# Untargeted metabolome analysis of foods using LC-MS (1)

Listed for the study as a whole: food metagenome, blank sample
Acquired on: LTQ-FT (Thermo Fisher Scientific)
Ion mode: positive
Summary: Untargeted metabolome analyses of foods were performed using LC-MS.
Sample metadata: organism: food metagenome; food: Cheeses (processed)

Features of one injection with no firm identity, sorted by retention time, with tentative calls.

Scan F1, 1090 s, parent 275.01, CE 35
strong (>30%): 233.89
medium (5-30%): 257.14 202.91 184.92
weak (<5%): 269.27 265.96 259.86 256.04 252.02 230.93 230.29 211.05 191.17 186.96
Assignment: Likely inorganic or metal-containing ion. (p = 0.65)

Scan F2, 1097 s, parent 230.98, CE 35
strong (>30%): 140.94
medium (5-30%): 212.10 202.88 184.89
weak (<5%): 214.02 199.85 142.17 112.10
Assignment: Likely inorganic or metal-containing ion. (p = 0.65) The spectrum may be mixed.

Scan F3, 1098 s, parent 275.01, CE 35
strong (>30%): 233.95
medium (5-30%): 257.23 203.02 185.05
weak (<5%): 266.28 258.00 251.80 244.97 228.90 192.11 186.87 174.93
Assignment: Likely inorganic or metal-containing ion. (p = 0.65)

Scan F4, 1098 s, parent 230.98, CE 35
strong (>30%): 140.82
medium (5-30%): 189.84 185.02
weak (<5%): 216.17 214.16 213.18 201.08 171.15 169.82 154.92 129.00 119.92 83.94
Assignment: Likely inorganic or metal-containing ion. (p = 0.65)

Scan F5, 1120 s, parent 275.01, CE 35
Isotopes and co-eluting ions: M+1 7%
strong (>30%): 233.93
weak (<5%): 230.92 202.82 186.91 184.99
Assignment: Likely inorganic or metal-containing ion. (p = 0.65)

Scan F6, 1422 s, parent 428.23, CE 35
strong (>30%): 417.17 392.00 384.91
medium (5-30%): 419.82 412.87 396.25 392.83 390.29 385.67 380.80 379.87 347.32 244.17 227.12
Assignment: Likely multiply charged ion. This ion alone may not settle the call. (p = 0.90) The spectrum may be mixed.

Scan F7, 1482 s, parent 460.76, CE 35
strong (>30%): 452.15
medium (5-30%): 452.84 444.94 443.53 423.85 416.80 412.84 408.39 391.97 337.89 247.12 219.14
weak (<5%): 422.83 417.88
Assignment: Likely multiply charged ion. This ion alone may not settle the call. (p = 0.90) The spectrum may be mixed.

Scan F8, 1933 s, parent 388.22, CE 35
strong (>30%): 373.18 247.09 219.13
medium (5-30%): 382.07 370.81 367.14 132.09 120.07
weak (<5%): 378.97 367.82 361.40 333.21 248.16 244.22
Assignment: Likely multiply charged ion. This ion alone may not settle the call. (p = 0.90)

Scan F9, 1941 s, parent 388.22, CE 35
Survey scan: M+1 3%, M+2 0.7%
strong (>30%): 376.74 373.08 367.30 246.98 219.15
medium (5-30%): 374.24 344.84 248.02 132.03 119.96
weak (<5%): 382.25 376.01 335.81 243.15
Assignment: Likely multiply charged ion. This ion alone may not settle the call. (p = 0.90)

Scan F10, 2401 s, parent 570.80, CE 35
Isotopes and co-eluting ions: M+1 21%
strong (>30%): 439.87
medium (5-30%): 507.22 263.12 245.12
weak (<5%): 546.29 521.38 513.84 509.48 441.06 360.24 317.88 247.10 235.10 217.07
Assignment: Likely multiply charged ion. This ion alone may not settle the call. (p = 0.90)

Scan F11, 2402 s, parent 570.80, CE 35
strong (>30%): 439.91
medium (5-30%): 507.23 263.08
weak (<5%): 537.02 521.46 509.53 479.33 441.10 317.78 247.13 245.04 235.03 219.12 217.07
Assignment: Likely multiply charged ion. This ion alone may not settle the call. (p = 0.90) The spectrum may be mixed.

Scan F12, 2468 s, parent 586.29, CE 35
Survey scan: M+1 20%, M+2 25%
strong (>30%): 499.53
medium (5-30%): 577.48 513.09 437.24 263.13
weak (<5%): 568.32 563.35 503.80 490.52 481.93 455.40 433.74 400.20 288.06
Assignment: Likely multiply charged ion. This ion alone may not settle the call. (p = 0.90)

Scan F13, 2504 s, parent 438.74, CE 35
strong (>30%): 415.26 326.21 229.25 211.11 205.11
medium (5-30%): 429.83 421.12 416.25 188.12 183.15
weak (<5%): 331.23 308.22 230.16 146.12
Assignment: Likely multiply charged ion. This ion alone may not settle the call. (p = 0.90) The spectrum may be mixed.

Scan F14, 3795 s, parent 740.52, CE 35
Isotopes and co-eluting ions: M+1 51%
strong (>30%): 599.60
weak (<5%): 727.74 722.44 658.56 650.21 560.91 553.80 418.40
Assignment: Tentative composition C41H75NO8P+. This scan alone may not settle the call.

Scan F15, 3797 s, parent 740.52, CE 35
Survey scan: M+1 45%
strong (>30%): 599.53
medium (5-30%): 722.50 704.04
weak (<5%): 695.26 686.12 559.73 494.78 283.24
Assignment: Tentative composition C41H75NO8P+. This scan alone may not settle the call. (p = 0.70)

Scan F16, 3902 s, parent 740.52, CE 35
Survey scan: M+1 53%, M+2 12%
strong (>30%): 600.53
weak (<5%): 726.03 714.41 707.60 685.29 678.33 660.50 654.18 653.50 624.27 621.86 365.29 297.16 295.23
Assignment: Tentative composition C41H75NO8P+. This scan alone may not settle the call. (p = 0.73)

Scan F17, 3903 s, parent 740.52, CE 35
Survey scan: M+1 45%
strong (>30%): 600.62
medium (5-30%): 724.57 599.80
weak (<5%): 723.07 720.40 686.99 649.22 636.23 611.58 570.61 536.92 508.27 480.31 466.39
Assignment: Tentative composition C41H75NO8P+. This scan alone may not settle the call.

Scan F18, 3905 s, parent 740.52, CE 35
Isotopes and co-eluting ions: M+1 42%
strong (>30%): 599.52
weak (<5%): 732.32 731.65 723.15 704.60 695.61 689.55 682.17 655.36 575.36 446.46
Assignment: Tentative composition C41H75NO8P+. This scan alone may not settle the call.

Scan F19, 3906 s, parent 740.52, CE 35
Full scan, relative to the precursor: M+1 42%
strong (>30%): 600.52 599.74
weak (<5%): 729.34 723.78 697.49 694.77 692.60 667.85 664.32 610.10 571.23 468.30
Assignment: Tentative composition C41H75NO8P+.

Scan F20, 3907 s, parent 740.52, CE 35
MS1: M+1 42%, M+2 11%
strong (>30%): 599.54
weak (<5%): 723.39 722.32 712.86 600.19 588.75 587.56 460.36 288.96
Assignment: Tentative composition C41H75NO8P+. This scan alone may not settle the call. (p = 0.73)

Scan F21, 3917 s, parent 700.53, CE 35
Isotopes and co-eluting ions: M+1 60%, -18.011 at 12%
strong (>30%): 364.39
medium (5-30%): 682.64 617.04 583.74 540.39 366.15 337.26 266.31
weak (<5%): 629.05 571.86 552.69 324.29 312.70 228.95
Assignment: Tentative composition C39H75NO7P+. This ion alone may not settle the call.

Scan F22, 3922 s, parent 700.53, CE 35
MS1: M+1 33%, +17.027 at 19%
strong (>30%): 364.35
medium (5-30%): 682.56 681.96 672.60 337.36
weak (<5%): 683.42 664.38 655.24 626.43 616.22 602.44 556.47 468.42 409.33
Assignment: Tentative composition C39H75NO7P+. This ion alone may not settle the call.

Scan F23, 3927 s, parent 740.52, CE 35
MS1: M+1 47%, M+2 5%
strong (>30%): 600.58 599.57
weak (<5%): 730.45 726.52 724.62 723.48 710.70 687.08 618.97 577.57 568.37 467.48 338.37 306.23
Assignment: Tentative composition C41H75NO8P+. This scan alone may not settle the call.

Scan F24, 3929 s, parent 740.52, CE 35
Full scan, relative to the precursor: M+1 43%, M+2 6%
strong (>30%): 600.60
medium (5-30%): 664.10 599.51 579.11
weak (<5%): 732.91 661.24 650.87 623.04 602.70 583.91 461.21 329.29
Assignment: Tentative composition C41H75NO8P+.

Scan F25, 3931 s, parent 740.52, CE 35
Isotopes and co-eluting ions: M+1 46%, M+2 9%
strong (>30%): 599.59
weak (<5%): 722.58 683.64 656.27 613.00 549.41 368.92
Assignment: Tentative composition C41H75NO8P+. This scan alone may not settle the call.

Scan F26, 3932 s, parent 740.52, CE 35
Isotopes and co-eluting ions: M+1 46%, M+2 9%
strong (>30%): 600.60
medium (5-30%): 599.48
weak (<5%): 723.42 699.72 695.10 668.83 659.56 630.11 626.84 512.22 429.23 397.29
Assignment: Tentative composition C41H75NO8P+. This scan alone may not settle the call.

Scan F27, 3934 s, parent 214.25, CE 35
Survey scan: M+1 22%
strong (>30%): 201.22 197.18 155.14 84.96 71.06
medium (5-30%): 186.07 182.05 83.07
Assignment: Tentative composition C14H32N+.

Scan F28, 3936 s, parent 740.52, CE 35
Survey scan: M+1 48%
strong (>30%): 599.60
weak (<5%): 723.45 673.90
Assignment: Tentative composition C41H75NO8P+. This scan alone may not settle the call.

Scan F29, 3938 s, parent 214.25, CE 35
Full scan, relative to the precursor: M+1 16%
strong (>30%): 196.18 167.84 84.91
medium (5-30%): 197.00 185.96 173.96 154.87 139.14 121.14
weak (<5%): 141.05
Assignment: Tentative composition C14H32N+.
